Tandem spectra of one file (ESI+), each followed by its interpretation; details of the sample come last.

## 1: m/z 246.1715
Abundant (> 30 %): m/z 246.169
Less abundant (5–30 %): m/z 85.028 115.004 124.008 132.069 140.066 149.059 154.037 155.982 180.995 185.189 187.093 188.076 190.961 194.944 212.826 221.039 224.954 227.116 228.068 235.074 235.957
Best ion formula, uncertain: C12H24NO4+. This scan alone may not settle the call. Some main peaks are unassigned, so the spectrum may be mixed. It comes off at 2.1 min.

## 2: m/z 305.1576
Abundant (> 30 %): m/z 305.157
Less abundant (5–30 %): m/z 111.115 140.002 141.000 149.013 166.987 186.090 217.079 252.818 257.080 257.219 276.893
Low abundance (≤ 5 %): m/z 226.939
Composition C12H26NaO7+; not identified further. Another ion of the same compound would help confirm this. It comes off at 2.1 min.

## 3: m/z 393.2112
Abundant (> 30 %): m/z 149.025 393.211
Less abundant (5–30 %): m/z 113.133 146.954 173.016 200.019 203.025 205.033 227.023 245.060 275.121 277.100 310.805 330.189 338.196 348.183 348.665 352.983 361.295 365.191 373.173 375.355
Best ion formula, uncertain: C16H34NaO9+. Another ion of the same compound would help confirm this. It comes off at 2.1 min.

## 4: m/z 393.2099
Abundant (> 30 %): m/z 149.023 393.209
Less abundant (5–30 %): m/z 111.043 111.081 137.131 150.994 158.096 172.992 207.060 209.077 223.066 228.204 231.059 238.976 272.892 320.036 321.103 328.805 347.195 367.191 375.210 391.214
Best ion formula, uncertain: C16H34NaO9+. Another ion of the same compound would help confirm this. It comes off at 2.1 min.

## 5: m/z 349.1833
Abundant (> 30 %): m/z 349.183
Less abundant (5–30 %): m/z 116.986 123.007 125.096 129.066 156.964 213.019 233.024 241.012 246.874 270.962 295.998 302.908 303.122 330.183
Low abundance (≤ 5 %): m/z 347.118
Best ion formula, uncertain: C14H30NaO8+. Another ion of the same compound would help confirm this. It comes off at 2.1 min.

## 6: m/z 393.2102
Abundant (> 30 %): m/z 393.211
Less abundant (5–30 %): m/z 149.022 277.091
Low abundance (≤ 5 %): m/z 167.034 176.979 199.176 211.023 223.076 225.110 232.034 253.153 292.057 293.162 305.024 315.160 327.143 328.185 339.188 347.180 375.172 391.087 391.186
Best ion formula, uncertain: C16H34NaO9+. Another ion of the same compound would help confirm this. It comes off at 2.2 min.

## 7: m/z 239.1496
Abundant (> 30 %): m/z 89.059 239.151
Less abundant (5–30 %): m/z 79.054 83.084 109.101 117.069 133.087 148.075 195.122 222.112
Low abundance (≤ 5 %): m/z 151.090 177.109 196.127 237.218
[M+H]+ of C10H22O6, probably pentaethylene glycol, OCCOCCOCCOCCOCCO. Class: Organooxygen compounds. This scan alone may not settle the call. It comes off at 2.2 min.
Candidates for C10H22O6 [M+H]+, with the chance of each: 86% pentaethylene glycol, OCCOCCOCCOCCOCCO | 14% none of these

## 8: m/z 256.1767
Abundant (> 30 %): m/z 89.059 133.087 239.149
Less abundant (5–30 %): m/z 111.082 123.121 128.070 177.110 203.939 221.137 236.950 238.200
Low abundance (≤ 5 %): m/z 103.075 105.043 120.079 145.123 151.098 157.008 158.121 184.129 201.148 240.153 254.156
Neutral losses: NH3 to 239.149. Best ion formula, uncertain: C10H26NO6+. Another ion of the same compound would help confirm this. It comes off at 2.2 min.

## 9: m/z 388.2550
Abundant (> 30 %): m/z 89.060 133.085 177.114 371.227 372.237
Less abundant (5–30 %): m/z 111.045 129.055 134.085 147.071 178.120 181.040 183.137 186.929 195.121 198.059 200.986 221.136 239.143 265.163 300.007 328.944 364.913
Neutral losses: NH3 to 371.227. [M+NH4]+ of C16H34O9, probably Octaethylene glycol, OCCOCCOCCOCCOCCOCCOCCOCCO. It comes off at 2.2 min.
Candidates for C16H34O9 [M+NH4]+, with the chance of each: 83% Octaethylene glycol, OCCOCCOCCOCCOCCOCCOCCOCCO | 17% none of these

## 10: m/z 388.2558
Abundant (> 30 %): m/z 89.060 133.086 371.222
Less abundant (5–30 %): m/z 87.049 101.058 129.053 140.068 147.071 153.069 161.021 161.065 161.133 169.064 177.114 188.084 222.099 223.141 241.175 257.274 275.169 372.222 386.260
Best ion formula, uncertain: C16H38NO9+. It comes off at 2.3 min.

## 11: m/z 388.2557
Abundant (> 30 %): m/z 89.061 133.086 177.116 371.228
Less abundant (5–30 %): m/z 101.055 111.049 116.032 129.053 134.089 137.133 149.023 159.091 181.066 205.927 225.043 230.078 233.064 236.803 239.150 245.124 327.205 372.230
Neutral losses: NH3 to 371.228. [M+NH4]+ of C16H34O9, probably Octaethylene glycol, OCCOCCOCCOCCOCCOCCOCCOCCO. It comes off at 2.3 min.

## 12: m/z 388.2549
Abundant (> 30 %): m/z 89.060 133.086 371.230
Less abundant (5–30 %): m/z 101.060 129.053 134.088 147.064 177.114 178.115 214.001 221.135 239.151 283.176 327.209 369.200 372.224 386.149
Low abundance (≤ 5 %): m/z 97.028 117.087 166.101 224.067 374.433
Best ion formula, uncertain: C16H38NO9+. This scan alone may not settle the call. It comes off at 2.3 min.

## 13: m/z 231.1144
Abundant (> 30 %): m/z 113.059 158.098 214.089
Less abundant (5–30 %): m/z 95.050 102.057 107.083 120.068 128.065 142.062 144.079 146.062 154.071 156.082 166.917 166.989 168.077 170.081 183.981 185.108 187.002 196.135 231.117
Neutral losses: CH2O2 to 185.108. Best ion formula, uncertain: C13H15N2O2+. It comes off at 2.3 min.

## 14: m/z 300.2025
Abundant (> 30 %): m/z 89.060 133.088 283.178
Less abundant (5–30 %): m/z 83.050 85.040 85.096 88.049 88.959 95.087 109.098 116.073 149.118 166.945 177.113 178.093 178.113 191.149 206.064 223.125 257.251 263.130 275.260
Best ion formula, uncertain: C12H30NO7+. This scan alone may not settle the call. It comes off at 2.3 min.

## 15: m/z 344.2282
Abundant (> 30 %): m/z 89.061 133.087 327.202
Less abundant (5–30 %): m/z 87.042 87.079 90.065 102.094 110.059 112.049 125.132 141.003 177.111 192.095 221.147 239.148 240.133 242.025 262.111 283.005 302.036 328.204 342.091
Neutral losses: NH3 to 327.202. [M+NH4]+ of C14H30O8; best candidate, uncertain: heptaethylene glycol, OCCOCCOCCOCCOCCOCCOCCO. Some main peaks are unassigned, so the spectrum may be mixed. It comes off at 2.3 min.

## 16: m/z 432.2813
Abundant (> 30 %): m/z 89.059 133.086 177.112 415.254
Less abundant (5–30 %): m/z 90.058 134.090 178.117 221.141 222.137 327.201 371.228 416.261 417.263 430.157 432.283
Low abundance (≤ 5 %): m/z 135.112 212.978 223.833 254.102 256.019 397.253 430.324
Neutral losses: NH3 to 415.254. [M+NH4]+ of C18H38O10, probably Nonaethylene glycol, OCCOCCOCCOCCOCCOCCOCCOCCOCCO. Class: Organooxygen compounds. It comes off at 2.3 min.
Candidates for C18H38O10 [M+NH4]+, with the chance of each: 84% Nonaethylene glycol, OCCOCCOCCOCCOCCOCCOCCOCCOCCO | 16% none of these

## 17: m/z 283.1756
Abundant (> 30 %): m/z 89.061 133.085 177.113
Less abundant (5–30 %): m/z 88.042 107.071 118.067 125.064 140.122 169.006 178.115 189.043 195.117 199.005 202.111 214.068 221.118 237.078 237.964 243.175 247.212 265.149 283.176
Composition C12H27O7+; not identified further. It comes off at 2.3 min.

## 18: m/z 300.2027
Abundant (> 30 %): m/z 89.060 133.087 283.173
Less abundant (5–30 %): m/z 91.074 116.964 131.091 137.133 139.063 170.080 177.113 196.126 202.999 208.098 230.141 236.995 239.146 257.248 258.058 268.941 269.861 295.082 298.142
Best ion formula, uncertain: C12H30NO7+. This scan alone may not settle the call. It comes off at 2.3 min.

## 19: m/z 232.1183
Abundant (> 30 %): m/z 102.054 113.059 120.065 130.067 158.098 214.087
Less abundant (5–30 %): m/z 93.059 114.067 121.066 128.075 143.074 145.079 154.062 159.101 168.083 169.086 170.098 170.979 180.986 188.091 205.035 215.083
Best ion formula, uncertain: C10H18NO5+. It comes off at 2.3 min.

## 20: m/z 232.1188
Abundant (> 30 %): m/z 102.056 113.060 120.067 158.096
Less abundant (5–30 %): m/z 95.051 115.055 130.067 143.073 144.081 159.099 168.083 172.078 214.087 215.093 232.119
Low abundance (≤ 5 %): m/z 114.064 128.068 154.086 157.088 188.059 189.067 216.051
Best ion formula, uncertain: C10H18NO5+. It comes off at 2.3 min.

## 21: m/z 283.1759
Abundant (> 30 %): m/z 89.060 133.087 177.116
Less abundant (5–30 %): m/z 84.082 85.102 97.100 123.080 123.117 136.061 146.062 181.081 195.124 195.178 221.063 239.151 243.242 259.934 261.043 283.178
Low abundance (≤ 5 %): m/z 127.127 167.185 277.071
Best ion formula, uncertain: C12H27O7+. This scan alone may not settle the call. It comes off at 2.3 min.

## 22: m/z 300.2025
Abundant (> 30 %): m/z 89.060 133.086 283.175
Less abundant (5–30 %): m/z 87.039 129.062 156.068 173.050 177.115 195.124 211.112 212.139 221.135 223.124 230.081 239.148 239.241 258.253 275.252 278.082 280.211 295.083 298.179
Neutral losses: NH3 to 283.175. [M+NH4]+ of C12H26O7; best candidate, uncertain: Hexaethylene glycol, OCCOCCOCCOCCOCCOCCO. This scan alone may not settle the call. It comes off at 2.3 min.
Candidates for C12H26O7 [M+NH4]+, with the chance of each: 54% Hexaethylene glycol, OCCOCCOCCOCCOCCOCCO | 46% none of these

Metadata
Organism: Homo sapiens
Acquired on: maXis
Preparation in this study: Swab heads extracted with 90% ethanol, sonicated, dried and resuspended; RP-HPLC (Kinetex C18) with Bruker Impact HD qTOF, positive ESI, data-dependent MS/MS, 13 min gradient.
Material: feces (swab extract)
Method: RP C18 LC-MS/MS positive, maXis qTOF
Extract: 90% ethanol
Data set: AMG 500 antibiotics 09222016
Tags: Fecal, American Gut, antibiotic
Repository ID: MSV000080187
